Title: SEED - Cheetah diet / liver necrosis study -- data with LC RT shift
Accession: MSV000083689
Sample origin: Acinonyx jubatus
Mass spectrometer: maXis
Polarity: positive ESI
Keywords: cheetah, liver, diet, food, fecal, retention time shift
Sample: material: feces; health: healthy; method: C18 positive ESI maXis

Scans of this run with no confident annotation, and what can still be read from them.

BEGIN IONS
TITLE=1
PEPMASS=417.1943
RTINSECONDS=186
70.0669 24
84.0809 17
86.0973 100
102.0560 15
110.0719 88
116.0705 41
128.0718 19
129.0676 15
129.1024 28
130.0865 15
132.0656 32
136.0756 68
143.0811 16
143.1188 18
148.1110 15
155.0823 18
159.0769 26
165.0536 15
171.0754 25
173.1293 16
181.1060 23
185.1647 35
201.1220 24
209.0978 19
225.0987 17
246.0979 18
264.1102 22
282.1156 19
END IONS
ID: Low-mass fragments fit 159.0769 C6H11N2O3+, 143.1188 C7H15N2O+, 143.0811 C6H11N2O2+, 132.0656 C5H10NO3+, 130.0865 C6H12NO2+, 129.1024 C6H13N2O+, 116.0705 C5H10NO2+, 86.0973 C5H12N+, 84.0809 C5H10N+. Commonly read as 86.0973 (leucine or isoleucine immonium), 84.0809 (lysine or pipecolate immonium), though other structures fit.

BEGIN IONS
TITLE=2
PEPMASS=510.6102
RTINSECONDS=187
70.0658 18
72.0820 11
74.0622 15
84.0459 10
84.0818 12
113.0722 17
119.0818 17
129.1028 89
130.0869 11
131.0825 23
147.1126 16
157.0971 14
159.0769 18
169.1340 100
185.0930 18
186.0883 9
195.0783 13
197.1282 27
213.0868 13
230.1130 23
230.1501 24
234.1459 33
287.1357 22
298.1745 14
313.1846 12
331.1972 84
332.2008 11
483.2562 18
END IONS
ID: Low-mass fragments fit 169.1340 C9H17N2O+, 159.0769 C6H11N2O3+, 147.1126 C6H15N2O2+, 130.0869 C6H12NO2+, 129.1028 C6H13N2O+, 119.0818 C4H11N2O2+, 70.0658 C4H8N+. Commonly read as 70.0658 (proline immonium), though other structures fit.

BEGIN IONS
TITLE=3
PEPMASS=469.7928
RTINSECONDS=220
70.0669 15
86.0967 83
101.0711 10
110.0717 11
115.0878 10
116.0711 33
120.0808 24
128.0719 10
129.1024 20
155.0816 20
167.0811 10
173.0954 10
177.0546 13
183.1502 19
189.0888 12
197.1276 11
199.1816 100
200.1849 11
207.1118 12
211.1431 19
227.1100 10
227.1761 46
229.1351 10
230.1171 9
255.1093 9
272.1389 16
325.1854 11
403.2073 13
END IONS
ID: Low-mass fragments fit 155.0816 C7H11N2O2+, 129.1024 C6H13N2O+, 120.0808 C8H10N+, 116.0711 C5H10NO2+, 101.0711 C4H9N2O+, 86.0967 C5H12N+. Commonly read as 120.0808 (phenylalanine immonium), 86.0967 (leucine or isoleucine immonium), though other structures fit.

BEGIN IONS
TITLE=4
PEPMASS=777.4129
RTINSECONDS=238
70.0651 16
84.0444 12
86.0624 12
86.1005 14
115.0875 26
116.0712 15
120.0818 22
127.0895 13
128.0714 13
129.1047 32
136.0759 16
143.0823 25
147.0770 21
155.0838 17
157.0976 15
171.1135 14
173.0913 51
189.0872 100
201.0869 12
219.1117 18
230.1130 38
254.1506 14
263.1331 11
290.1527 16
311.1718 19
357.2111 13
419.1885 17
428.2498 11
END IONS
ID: Low-mass fragments fit 157.0976 C7H13N2O2+, 136.0759 C8H10NO+, 128.0714 C6H10NO2+, 116.0712 C5H10NO2+, 115.0875 C5H11N2O+, 84.0444 C4H6NO+, 70.0651 C4H8N+. Commonly read as 136.0759 (tyrosine immonium), 70.0651 (proline immonium), though other structures fit.

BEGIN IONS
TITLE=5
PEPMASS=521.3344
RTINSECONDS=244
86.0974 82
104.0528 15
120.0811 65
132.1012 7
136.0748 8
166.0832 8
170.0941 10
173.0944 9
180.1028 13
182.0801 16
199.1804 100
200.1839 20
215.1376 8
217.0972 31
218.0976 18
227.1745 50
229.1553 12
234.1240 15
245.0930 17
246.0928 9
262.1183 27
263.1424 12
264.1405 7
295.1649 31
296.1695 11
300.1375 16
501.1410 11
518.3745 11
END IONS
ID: Likely formula C27H44N4O6 ([M+H]+, ion C27H45N4O6+).
Assigned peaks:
- 295.1649 C15H23N2O4+
- 263.1424 C19H19O+
- 262.1183 C13H16N3O3+
- 246.0928 C17H12NO+
- 245.0930 C13H13N2O3+
- 234.1240 C12H16N3O2+
- 229.1553 C11H21N2O3+
- 218.0976 C16H12N+
- 217.0972 C12H13N2O2+
- 199.1804 C11H23N2O+
- 182.0801 C7H10N4O2+•
- 180.1028 C10H14NO2+
- 166.0832 C4H12N3O4+
- 132.1012 C6H14NO2+
- 120.0811 C8H10N+
- 86.0974 C5H12N+

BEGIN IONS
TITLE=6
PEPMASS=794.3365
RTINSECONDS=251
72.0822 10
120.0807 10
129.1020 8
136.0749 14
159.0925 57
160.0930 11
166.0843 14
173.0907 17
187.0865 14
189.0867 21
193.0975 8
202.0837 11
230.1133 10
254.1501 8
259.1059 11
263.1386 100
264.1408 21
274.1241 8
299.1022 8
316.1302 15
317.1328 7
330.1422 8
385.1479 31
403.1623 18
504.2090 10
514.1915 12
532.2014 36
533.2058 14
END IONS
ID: Low-mass fragments fit 120.0807 C8H10N+.

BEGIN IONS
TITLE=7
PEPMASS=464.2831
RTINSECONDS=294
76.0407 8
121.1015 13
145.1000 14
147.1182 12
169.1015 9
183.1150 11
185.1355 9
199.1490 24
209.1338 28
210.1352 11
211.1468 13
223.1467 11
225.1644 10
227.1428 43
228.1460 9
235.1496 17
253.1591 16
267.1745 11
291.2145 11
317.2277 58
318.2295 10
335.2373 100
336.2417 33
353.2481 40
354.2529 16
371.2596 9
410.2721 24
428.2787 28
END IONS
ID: [M+H-2H2O]+ of C26H45NO6S; a weak lead is Taurochenodeoxycholic acid, CC(CCC(=O)NCCS(=O)(=O)O)C1CCC2C3C(O)CC4CC(O)CCC4(C)C3CCC12C or something close to it. Class: Steroids and steroid derivatives. A better scan would help confirm this.
Assigned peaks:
- 428.2787 C26H38NO4+ (H4S lost)
- 410.2721 C23H40NO3S+ (C3H2O lost)
- 371.2596 C24H35O3+ (C2H7NOS lost)
- 353.2481 C24H33O2+
- 335.2373 C24H31O+
- 317.2277 C24H29+
- 291.2145 C19H31S+
- 267.1745 C19H23O+
- 253.1591 C18H21O+
- 227.1428 C16H19O+
- 225.1644 C17H21+
- 199.1490 C15H19+
- 185.1355 C11H21S+
- 169.1015 C13H13+
- 121.1015 C9H13+

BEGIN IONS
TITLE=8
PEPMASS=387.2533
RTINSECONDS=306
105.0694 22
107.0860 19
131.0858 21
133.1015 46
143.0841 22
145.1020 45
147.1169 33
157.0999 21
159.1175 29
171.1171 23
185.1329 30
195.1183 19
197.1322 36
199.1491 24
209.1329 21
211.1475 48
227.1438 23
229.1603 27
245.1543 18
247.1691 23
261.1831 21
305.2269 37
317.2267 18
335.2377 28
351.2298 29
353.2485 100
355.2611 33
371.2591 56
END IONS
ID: The ion is C24H35O4+. Class: Steroids and steroid derivatives.
Assigned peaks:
- 305.2269 C23H29+ (CH6O4 lost)
- 247.1691 C16H23O2+
- 245.1543 C16H21O2+
- 227.1438 C16H19O+
- 211.1475 C16H19+
- 209.1329 C16H17+
- 199.1491 C15H19+
- 197.1322 C15H17+
- 185.1329 C14H17+
- 171.1171 C13H15+
- 159.1175 C12H15+
- 147.1169 C11H15+
- 145.1020 C11H13+
- 133.1015 C10H13+
- 131.0858 C10H11+
- 107.0860 C8H11+
- 105.0694 C8H9+

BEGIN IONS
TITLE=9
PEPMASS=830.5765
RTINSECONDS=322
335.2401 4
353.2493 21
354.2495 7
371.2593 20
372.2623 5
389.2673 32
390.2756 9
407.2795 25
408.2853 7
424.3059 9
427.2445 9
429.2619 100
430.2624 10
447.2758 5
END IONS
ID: Ion formula probably C48H80NO10+. Another ion of the same compound would help confirm this.
Assigned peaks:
- 447.2758 C26H39O6+
- 429.2619 C26H37O5+
- 427.2445 C33H31+
- 424.3059 C24H42NO5+
- 407.2795 C24H39O5+
- 389.2673 C24H37O4+
- 371.2593 C24H35O3+
- 354.2495 C16H36NO7+
- 353.2493 C24H33O2+

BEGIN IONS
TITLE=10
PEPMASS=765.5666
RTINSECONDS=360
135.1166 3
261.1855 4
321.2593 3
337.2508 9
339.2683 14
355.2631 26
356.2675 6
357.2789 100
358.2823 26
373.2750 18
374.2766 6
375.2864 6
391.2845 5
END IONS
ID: Ion formula probably C48H77O7+.
Assigned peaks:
- 391.2845 C24H39O4+
- 373.2750 C24H37O3+
- 357.2789 C24H37O2+
- 355.2631 C24H35O2+
- 339.2683 C24H35O+
- 261.1855 C17H25O2+
